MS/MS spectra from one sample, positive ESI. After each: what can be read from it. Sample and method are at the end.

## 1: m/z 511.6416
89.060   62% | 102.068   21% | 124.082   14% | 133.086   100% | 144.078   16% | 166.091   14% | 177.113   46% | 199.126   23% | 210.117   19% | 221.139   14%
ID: Small ions: 89.060 C4H9O2+. Possible markers: 89.060 (polyethylene glycol unit). RT 3.9 min.

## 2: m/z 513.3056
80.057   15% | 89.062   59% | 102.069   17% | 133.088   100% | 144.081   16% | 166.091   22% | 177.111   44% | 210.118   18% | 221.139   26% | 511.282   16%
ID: Small ions: 144.081 C10H10N+. RT 3.9 min.

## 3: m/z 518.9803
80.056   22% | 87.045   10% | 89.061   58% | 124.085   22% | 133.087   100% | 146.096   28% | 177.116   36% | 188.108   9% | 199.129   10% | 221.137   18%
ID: Small ions: 146.096 C10H12N+, 87.045 C4H7O2+. RT 3.9 min.

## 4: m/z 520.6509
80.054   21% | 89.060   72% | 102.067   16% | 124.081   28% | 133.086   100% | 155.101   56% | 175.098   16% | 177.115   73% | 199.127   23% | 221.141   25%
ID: Small ions: 89.060 C4H9O2+. Possible markers: 89.060 (polyethylene glycol unit). RT 3.9 min.

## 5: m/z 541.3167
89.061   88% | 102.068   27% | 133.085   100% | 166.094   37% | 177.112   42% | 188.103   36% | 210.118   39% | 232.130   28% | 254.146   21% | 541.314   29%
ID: Ion formula probably C32H45O7+. This scan alone may not settle the call. RT 3.9 min.

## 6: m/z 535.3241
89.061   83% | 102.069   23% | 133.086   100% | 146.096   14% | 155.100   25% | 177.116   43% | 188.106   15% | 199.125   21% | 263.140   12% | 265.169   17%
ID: Ion formula probably C30H47O8+. This scan alone may not settle the call. RT 3.9 min.

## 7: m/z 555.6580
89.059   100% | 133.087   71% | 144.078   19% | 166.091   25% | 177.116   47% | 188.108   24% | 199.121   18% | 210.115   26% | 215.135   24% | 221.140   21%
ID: Small ions: 89.059 C4H9O2+. Possible markers: 89.059 (polyethylene glycol unit). RT 3.9 min.

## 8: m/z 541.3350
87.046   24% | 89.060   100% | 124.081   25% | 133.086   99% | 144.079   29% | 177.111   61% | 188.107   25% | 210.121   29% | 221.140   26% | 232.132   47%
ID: Small ions: 89.060 C4H9O2+. Possible markers: 89.060 (polyethylene glycol unit). RT 3.9 min.

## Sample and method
Source: Homo sapiens
Instrument: maXis impact HD
Material: stool (fecal swab)
Extract: 90% ethanol-water
Method: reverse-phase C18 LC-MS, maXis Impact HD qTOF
Dataset: American Gut Phase 1 - Metabolomics
